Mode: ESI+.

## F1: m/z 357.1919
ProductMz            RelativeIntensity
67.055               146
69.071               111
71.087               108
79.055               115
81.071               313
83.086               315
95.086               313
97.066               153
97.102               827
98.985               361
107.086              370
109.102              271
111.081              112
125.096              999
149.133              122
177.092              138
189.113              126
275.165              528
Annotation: Candidate ion formulas, none certain: C18H29O7+ (94% of fragment height). If right, neutral C18H28O7, [M+H]+. Under C18H29O7+: peaks explained: 275.165 C17H23O3+, 189.113 C9H17O4+, 177.092 C11H13O2+, 149.133 C11H17+, 125.096 C8H13O+, 111.081 C7H11O+, 109.102 C8H13+, 107.086 C8H11+, 97.102 C7H13+, 97.066 C6H9O+, 95.086 C7H11+, 83.086 C6H11+, 81.071 C6H9+, 79.055 C6H7+, 71.087 C5H11+, 69.071 C5H9+, 67.055 C5H7+. Elutes at 1005 s.

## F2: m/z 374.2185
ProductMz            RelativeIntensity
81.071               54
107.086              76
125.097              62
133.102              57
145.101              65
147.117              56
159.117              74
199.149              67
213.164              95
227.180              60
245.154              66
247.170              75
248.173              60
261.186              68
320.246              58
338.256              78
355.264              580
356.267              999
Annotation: Small ions: 159.117 C12H15+, 147.117 C11H15+, 145.101 C11H13+, 133.102 C10H13+, 107.086 C8H11+, 81.071 C6H9+. Elutes at 1005 s.

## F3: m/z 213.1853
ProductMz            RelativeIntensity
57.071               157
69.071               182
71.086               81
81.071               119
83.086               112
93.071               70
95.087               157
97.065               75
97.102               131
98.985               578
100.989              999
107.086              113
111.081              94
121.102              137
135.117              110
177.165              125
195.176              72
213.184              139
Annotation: Ion C13H25O2+, likely [M+H]+ of C13H24O2; structure open. Some main peaks are unassigned, so the spectrum may be mixed. Elutes at 1006 s.

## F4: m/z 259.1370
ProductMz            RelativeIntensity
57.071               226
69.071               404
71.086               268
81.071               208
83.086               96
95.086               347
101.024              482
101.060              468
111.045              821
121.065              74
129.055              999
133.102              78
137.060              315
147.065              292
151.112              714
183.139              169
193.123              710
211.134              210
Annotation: Candidate ion formulas, none certain: C13H23O3S+ (95% of fragment height). Under C13H23O3S+: peaks explained: 211.134 C12H19O3+, 193.123 C12H17O2+, 183.139 C11H19O2+, 151.112 C10H15O+, 137.060 C8H9O2+, 133.102 C10H13+, 129.055 C6H9O3+, 121.065 C8H9O+, 111.045 C6H7O2+, 101.060 C5H9O2+, 101.024 C4H5O3+, 95.086 C7H11+, 83.086 C6H11+, 81.071 C6H9+, 71.086 C5H11+, 69.071 C5H9+, 57.071 C4H9+. Neutral losses: CH4S to 211.134. Elutes at 1006 s.

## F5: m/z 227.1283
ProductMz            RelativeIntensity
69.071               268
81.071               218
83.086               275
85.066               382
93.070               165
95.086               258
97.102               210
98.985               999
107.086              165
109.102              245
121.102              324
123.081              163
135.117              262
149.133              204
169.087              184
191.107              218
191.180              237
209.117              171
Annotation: Ion C12H19O4+, likely [M+H]+ of C12H18O4; structure open. Elutes at 1007 s.
Annotated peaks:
- 191.107: C12H15O2+ (2 H2O lost)
- 169.087: C9H13O3+ (C3H6O lost)
- 149.133: C11H17+ (CH2O4 lost)
- 135.117: C10H15+ (C2H4O4 lost)
- 123.081: C8H11O+
- 121.102: C9H13+
- 109.102: C8H13+
- 107.086: C8H11+
- 97.102: C7H13+
- 95.086: C7H11+
- 93.070: C7H9+
- 85.066: C5H9O+
- 83.086: C6H11+
- 81.071: C6H9+
- 69.071: C5H9+

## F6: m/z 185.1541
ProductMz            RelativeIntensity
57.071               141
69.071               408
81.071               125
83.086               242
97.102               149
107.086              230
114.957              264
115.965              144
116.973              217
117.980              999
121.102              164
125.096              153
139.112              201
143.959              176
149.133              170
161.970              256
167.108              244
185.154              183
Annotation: Ion C11H21O2+, likely [M+H]+ of C11H20O2; structure open. Elutes at 1008 s.

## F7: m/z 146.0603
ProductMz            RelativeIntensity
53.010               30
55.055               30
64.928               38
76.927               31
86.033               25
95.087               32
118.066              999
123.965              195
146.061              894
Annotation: Composition C9H8NO+; not identified further. A better scan would help confirm this. Elutes at 1008 s.
Annotated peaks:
- 146.061: C9H8NO+ precursor
- 118.066: C8H8N+ (CO lost)

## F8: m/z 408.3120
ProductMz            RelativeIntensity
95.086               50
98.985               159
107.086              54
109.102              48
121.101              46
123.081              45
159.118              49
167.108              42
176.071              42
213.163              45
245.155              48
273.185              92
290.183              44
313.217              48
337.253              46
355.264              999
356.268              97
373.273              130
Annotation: [M+NH4]+ of C24H38O4; a weak lead is 7alpha-hydroxy-3-oxo-5beta-cholan-24-oate, CC(CCC(=O)O)C1CCC2C3C(O)CC4CC(=O)CCC4(C)C3CCC12C or something close to it. Class: Steroids and steroid derivatives. Elutes at 1008 s.
Annotated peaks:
- 373.273: C24H37O3+ (H2O + NH3 lost)
- 355.264: C24H35O2+ (2 H2O + NH3 lost)
- 337.253: C24H33O+ (H9NO3 lost)
- 313.217: C21H29O2+ (C3H13NO2 lost)
- 176.071: C10H10NO2+
- 167.108: C10H15O2+
- 159.118: C12H15+
- 123.081: C8H11O+
- 121.101: C9H13+
- 109.102: C8H13+
- 107.086: C8H11+
- 95.086: C7H11+
Ranked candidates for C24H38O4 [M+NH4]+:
- Apocholic acid, CC(CCC(=O)O)C1CCC2=C3CCC4CC(O)CCC4(C)C3CC(O)C21C, p=0.30
- 7alpha-hydroxy-3-oxo-5beta-cholan-24-oate, CC(CCC(=O)O)C1CCC2C3C(O)CC4CC(=O)CCC4(C)C3CCC12C, p=0.12
- none of these, p=0.58

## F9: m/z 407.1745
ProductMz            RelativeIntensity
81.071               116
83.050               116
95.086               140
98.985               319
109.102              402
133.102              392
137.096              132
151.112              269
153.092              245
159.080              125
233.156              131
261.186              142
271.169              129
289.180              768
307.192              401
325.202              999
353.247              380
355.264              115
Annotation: Small ions: 133.102 C10H13+, 109.102 C8H13+, 95.086 C7H11+, 83.050 C5H7O+, 81.071 C6H9+. Elutes at 1009 s.

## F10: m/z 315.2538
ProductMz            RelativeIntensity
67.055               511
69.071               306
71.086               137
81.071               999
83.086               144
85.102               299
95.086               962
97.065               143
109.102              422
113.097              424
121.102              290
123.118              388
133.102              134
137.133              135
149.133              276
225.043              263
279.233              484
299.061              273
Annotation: Ion C18H35O4+, likely [M+H]+ of C18H34O4; structure open. Class: Fatty Acyls. Elutes at 1010 s.
Annotated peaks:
- 279.233: C18H31O2+ (2 H2O lost)
- 149.133: C11H17+
- 137.133: C10H17+
- 133.102: C10H13+
- 123.118: C9H15+
- 121.102: C9H13+
- 113.097: C7H13O+
- 109.102: C8H13+
- 97.065: C6H9O+
- 95.086: C7H11+
- 85.102: C6H13+
- 83.086: C6H11+
- 81.071: C6H9+
- 71.086: C5H11+
- 69.071: C5H9+
- 67.055: C5H7+

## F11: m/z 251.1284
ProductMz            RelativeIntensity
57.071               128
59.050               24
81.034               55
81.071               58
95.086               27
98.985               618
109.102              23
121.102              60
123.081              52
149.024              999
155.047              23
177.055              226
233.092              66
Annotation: Ion C14H19O4+, likely [M+H]+ of C14H18O4; structure open. Class: Benzene and substituted derivatives. Elutes at 1010 s.
Annotated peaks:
- 177.055: C10H9O3+ (C4H10O lost)
- 149.024: C8H5O3+
- 123.081: C8H11O+
- 121.102: C9H13+
- 81.071: C6H9+
- 81.034: C5H5O+
- 57.071: C4H9+
Ranked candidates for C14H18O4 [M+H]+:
- 2-O-butyl 1-O-ethyl benzene-1,2-dicarboxylate, CCCCOC(=O)c1ccccc1C(=O)OCC, p=0.07
- 1-O-ethyl 2-O-(2-methylpropyl) benzene-1,2-dicarboxylate, CCOC(=O)c1ccccc1C(=O)OCC(C)C, p=0.04
- none of these, p=0.89

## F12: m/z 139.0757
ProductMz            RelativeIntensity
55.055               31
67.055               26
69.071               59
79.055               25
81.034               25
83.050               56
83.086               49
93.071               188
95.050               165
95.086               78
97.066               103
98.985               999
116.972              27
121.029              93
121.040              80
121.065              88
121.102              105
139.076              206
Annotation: Ion C8H11O2+, likely [M+H]+ of C8H10O2; structure open. Some main peaks are unassigned, so the spectrum may be mixed. Elutes at 1010 s.

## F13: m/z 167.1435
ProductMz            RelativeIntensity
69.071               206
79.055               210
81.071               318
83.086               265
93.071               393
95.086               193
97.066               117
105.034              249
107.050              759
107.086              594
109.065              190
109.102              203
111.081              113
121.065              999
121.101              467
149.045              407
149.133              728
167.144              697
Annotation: Composition C11H19O+; not identified further. Elutes at 1011 s.
Annotated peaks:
- 167.144: C11H19O+ precursor
- 149.133: C11H17+ (H2O lost)
- 121.101: C9H13+ (C2H6O lost)
- 111.081: C7H11O+ (C4H8 lost)
- 109.102: C8H13+ (C3H6O lost)
- 109.065: C7H9O+ (C4H10 lost)
- 107.086: C8H11+ (C3H8O lost)
- 97.066: C6H9O+ (C5H10 lost)
- 95.086: C7H11+ (C4H8O lost)
- 93.071: C7H9+ (C4H10O lost)
- 83.086: C6H11+ (C5H8O lost)
- 81.071: C6H9+ (C5H10O lost)
- 79.055: C6H7+ (C5H12O lost)
- 69.071: C5H9+ (C6H10O lost)

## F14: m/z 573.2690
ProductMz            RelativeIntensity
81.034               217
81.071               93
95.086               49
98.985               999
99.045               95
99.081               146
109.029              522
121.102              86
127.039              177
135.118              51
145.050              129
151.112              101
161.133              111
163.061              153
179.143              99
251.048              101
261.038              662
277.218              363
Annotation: Candidate ion formulas, none certain: C24H46O13P+ (100% of fragment height). Small ions: 161.133 C12H17+, 135.118 C10H15+, 121.102 C9H13+, 109.029 C6H5O2+, 99.081 C6H11O+, 99.045 C5H7O2+, 81.071 C6H9+, 81.034 C5H5O+. Elutes at 1011 s.

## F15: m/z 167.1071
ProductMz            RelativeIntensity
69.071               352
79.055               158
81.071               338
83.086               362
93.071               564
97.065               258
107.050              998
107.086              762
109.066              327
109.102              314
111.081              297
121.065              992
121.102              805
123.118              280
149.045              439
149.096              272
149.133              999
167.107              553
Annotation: Ion C10H15O2+, likely [M+H]+ of C10H14O2; structure open. Elutes at 1012 s.
Annotated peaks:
- 167.107: C10H15O2+ precursor
- 149.096: C10H13O+ (H2O lost)
- 123.118: C9H15+ (CO2 lost)
- 121.102: C9H13+ (CH2O2 lost)
- 121.065: C8H9O+ (C2H6O lost)
- 111.081: C7H11O+ (C3H4O lost)
- 109.102: C8H13+ (C2H2O2 lost)
- 109.066: C7H9O+ (C3H6O lost)
- 107.086: C8H11+ (C2H4O2 lost)
- 107.050: C7H7O+ (C3H8O lost)
- 97.065: C6H9O+ (C4H6O lost)
- 93.071: C7H9+ (C3H6O2 lost)
- 83.086: C6H11+ (C4H4O2 lost)
- 81.071: C6H9+ (C4H6O2 lost)
- 79.055: C6H7+ (C4H8O2 lost)
- 69.071: C5H9+ (C5H6O2 lost)

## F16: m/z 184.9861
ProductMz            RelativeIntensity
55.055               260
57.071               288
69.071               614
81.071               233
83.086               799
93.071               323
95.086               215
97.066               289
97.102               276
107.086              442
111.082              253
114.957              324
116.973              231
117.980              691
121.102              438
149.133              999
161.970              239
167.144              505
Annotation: Unknown. Elutes at 1013 s.

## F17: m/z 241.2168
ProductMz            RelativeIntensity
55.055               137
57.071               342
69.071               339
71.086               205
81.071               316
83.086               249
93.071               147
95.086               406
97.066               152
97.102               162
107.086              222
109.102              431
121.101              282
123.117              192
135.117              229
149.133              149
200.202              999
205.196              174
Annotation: Composition C15H29O2+; not identified further. Elutes at 1014 s.
Annotated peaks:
- 205.196: C15H25+ (2 H2O lost)
- 123.117: C9H15+
- 121.101: C9H13+
- 109.102: C8H13+
- 107.086: C8H11+
- 97.102: C7H13+
- 97.066: C6H9O+
- 95.086: C7H11+
- 93.071: C7H9+
- 83.086: C6H11+
- 81.071: C6H9+
- 71.086: C5H11+
- 69.071: C5H9+
- 57.071: C4H9+
- 55.055: C4H7+

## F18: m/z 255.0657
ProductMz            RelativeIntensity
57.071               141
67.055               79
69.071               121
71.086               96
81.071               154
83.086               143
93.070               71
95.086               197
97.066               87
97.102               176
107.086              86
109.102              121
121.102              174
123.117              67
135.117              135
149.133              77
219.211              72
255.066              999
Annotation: Small ions: 97.066 C6H9O+, 83.086 C6H11+, 81.071 C6H9+, 71.086 C5H11+, 69.071 C5H9+, 67.055 C5H7+, 57.071 C4H9+. Elutes at 1015 s.

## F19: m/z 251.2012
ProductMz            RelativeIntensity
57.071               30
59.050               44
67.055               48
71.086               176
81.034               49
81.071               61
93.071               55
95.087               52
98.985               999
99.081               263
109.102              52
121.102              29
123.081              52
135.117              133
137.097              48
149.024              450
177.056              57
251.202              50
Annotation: Tentative composition C16H27O2+. Some main peaks are unassigned, so the spectrum may be mixed. Elutes at 1015 s.

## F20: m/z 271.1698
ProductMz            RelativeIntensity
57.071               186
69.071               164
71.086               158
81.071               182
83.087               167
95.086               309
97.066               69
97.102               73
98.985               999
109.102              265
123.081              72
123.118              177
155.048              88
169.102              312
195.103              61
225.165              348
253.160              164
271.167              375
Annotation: Composition C18H23O2+; not identified further. Elutes at 1016 s.
Annotated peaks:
- 253.160: C18H21O+ (H2O lost)
- 225.165: C17H21+ (CH2O2 lost)
- 169.102: C13H13+
- 123.118: C9H15+
- 123.081: C8H11O+
- 109.102: C8H13+
- 97.102: C7H13+
- 97.066: C6H9O+
- 95.086: C7H11+
- 83.087: C6H11+
- 81.071: C6H9+
- 71.086: C5H11+
- 69.071: C5H9+
- 57.071: C4H9+

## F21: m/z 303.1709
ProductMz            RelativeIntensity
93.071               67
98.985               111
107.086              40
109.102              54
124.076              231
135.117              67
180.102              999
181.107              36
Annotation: Tentative composition C17H23N2O3+. Elutes at 1016 s.
Annotated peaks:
- 180.102: C10H14NO2+
- 135.117: C10H15+
- 124.076: C7H10NO+
- 109.102: C8H13+
- 93.071: C7H9+

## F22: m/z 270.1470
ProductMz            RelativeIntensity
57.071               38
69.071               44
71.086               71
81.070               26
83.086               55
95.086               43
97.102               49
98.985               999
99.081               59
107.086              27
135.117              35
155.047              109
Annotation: Tentative composition C12H20N3O4+. The call may need more than this one scan. Some main peaks are unassigned, so the spectrum may be mixed. Elutes at 1016 s.

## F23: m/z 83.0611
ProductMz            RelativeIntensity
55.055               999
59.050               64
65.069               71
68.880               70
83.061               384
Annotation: Tentative composition C4H7N2+. A better scan would help confirm this. Elutes at 1017 s.

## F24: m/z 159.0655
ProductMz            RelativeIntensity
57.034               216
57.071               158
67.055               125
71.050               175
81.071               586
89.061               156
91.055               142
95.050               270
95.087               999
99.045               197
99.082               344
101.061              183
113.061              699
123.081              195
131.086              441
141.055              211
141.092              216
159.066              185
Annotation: Composition C7H11O4+; not identified further. Elutes at 1020 s.
Annotated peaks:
- 159.066: C7H11O4+ precursor
- 141.055: C7H9O3+ (H2O lost)
- 113.061: C6H9O2+ (CH2O2 lost)
- 101.061: C5H9O2+ (C2H2O2 lost)
- 99.045: C5H7O2+ (C2H4O2 lost)
- 95.050: C6H7O+ (CH2O2 + H2O lost)
- 89.061: C4H9O2+ (C3H2O2 lost)
- 81.071: C6H9+ (CH2O4 lost)
- 71.050: C4H7O+ (C3H4O3 lost)
- 67.055: C5H7+ (C2H4O4 lost)
- 57.071: C4H9+
- 57.034: C3H5O+

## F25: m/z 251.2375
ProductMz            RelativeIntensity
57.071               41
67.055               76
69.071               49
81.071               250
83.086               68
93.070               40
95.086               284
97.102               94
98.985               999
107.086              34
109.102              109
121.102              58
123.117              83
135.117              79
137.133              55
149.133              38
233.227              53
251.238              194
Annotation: Composition C17H31O+; not identified further. Some main peaks are unassigned, so the spectrum may be mixed. Elutes at 1021 s.

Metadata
Source: Mus musculus
Mass spectrometer: Q-Exactive
Study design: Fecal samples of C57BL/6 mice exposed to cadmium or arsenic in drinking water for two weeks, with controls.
Run details: medium: drinking water; time: 2 weeks exposure; material: feces; strain: C57BL/6; method: nanoLC Q-Exactive positive DDA
Data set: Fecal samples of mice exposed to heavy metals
